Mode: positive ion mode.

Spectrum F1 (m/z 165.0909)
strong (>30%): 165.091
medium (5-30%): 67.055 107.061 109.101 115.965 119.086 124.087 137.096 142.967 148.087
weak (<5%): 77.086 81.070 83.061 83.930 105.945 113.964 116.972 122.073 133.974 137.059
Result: The ion is C10H13O2+. May be an in-source fragment. RT 7.6 min.

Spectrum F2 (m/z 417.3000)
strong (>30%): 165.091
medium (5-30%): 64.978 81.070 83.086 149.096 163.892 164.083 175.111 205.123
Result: Likely formula C26H40O4 ([M+H]+, ion C26H41O4+). RT 7.7 min.
Candidates for C26H40O4 [M+H]+, with the chance of each: Cc1c(C)c2c(c(C)c1OCC(=O)O)CCC(C)(C=CCC(C)CCCC(C)C)O2 (0.07) | CC(=CCCCCC(C)C(=O)O)CCCC1(C)CCc2c(C)c(O)c(C)c(C)c2O1 (0.05) | CCCCCCCC=CC1(C)CCc2c(C)c(OCCCC(=O)O)c(C)c(C)c2O1 (0.04) | CC(=CCCC(C)CCCC1(C)CCc2c(C)c(O)c(C)c(C)c2O1)CCC(=O)O (in silico) (0.03) | other (0.81)
Fragment ions: 205.123 C13H17O2+ | 165.091 C10H13O2+ | 149.096 C10H13O+ | 83.086 C6H11+ | 81.070 C6H9+

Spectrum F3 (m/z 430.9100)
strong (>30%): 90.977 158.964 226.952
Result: Likely inorganic or metal-containing ion. RT 8.1 min.

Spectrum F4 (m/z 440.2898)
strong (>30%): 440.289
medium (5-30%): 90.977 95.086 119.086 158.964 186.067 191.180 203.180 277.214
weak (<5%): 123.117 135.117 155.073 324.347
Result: Low-mass fragments fit 135.117 C10H15+, 123.117 C9H15+, 119.086 C9H11+, 95.086 C7H11+. RT 7.7 min.

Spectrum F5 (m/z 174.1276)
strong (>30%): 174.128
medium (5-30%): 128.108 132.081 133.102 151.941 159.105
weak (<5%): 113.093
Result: Likely formula C12H15N ([M+H]+, ion C12H16N+). RT 7.7 min.

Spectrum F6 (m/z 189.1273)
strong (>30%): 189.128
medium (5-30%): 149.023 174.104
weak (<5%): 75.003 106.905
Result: The ion is C13H17O+. This scan alone may not settle the call. RT 7.8 min.

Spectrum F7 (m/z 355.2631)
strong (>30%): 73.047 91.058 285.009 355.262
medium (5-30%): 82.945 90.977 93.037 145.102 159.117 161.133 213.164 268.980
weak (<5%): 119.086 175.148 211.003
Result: Likely siloxane background ion. RT 7.6 min.

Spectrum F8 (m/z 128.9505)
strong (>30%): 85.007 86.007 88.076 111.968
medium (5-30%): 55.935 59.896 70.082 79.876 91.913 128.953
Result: Ion formula probably C2H3Cl2O2+. Much of the strong signal is not assigned to this ion. RT 7.6 min.

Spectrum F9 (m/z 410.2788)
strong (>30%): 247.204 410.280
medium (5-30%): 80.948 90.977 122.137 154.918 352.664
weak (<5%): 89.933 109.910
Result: Ion formula probably C25H36N3O2+. This scan alone may not settle the call. RT 7.8 min.
Fragment ions: 410.280 precursor | 247.204 C15H25N3+•

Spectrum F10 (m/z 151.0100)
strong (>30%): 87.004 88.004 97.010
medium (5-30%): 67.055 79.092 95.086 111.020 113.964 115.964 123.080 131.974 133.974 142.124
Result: No confident match or formula. RT 7.8 min.

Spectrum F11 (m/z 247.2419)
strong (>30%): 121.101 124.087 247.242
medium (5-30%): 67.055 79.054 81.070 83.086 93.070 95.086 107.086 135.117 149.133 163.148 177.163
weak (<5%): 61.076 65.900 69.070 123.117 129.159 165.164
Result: The ion is C18H31+. RT 8.0 min.
Candidates, with the chance of each: octadeca-7,9,12-trien-6-ol, CCCCCC=CCC=CC=CC(O)CCCCC as [M+H-H2O]+ (0.16) | octadeca-9,12,15-trien-8-ol, CCC=CCC=CCC=CC(O)CCCCCCC as [M+H-H2O]+ (0.08) | octadeca-3,6,9,12-tetraene, CCC=CCC=CCC=CCC=CCCCCC as [M+H]+ (0.06) | other (0.70)
Fragment ions: 247.242 precursor | 165.164 C12H21+ | 163.148 C12H19+ | 149.133 C11H17+ | 135.117 C10H15+ | 121.101 C9H13+ | 107.086 C8H11+ | 95.086 C7H11+ | 93.070 C7H9+ | 83.086 C6H11+ | 81.070 C6H9+ | 79.054 C6H7+ | 69.070 C5H9+ | 67.055 C5H7+

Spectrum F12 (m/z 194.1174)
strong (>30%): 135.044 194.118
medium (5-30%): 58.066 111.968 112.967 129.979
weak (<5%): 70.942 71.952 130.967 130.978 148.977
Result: Likely formula C11H16NO2 ([M]+, ion C11H16NO2+). RT 7.8 min.
Candidates for C11H16NO2 [M]+, with the chance of each: (4-carboxyphenyl)methyl-trimethylazanium, C[N+](C)(C)Cc1ccc(C(=O)O)cc1 (0.53) | other (0.47)
Fragment ions: 194.118 precursor | 135.044 C8H7O2+ | 58.066 C3H8N+

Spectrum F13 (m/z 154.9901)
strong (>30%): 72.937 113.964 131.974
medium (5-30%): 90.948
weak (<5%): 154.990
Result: Likely inorganic or metal-containing ion. RT 7.9 min.

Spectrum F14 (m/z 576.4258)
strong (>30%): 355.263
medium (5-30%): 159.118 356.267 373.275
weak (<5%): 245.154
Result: Ion formula probably C34H58NO6+. RT 7.6 min.
Fragment ions: 373.275 C24H37O3+ | 355.263 C24H35O2+ | 245.154 C16H21O2+ | 159.118 C12H15+

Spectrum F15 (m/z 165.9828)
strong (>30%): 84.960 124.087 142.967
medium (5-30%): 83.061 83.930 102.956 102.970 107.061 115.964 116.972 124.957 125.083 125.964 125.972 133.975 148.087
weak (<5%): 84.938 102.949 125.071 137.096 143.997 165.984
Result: Likely inorganic or metal-containing ion. RT 7.9 min.

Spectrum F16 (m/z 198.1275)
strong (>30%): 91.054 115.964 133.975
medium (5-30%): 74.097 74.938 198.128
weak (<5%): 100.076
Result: The ion is C14H16N+. Much of the strong signal is not assigned to this ion. RT 7.6 min.

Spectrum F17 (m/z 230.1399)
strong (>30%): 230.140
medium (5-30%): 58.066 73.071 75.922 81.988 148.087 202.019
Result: Ion formula probably C12H16N5+. This scan alone may not settle the call. RT 7.8 min.

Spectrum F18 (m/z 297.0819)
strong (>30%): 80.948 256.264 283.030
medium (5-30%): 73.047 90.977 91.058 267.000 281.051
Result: Likely metal adduct ion. This scan alone may not settle the call. RT 7.6 min.

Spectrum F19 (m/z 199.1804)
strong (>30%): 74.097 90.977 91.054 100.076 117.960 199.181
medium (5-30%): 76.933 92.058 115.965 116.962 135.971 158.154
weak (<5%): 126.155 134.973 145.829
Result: Ion formula probably C11H23N2O+. RT 7.7 min.
Candidates for C11H22N2O [M+H]+, with the chance of each: 3-cyclohexyl-1,1-diethylurea, CCN(CC)C(=O)NC1CCCCC1 (0.49) | other (0.51)
Fragment ions: 199.181 precursor | 158.154 C9H20NO+ | 100.076 C5H10NO+ | 91.054 C7H7+ | 74.097 C4H12N+

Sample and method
Organism: Rattus norvegicus
Instrument: Q Exactive
Study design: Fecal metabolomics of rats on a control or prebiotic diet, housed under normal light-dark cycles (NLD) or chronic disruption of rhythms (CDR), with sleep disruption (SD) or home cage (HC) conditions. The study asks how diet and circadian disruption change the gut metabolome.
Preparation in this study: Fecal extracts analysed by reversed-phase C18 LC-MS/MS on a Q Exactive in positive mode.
This injection: treatment: control diet; material: feces; setting: chronic disruption of rhythms
Data set: ONR Primary - Rat - fecal
Repository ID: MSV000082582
